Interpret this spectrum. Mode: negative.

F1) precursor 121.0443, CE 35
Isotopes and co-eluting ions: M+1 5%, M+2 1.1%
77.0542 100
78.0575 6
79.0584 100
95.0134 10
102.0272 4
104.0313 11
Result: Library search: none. No confident formula. Losses from the precursor: CO2 to 77.0542. Eluted at 161 s.

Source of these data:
Source: Homo sapiens
Mass spectrometer: Thermo Orbitrap Fusion Lumos Tribrid
Study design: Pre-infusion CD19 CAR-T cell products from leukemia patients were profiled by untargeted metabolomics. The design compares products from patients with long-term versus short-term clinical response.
Material: pre-infusion CD19 CAR-T cells
Clinical group: leukemia
Method: reversed-phase negative mode
Run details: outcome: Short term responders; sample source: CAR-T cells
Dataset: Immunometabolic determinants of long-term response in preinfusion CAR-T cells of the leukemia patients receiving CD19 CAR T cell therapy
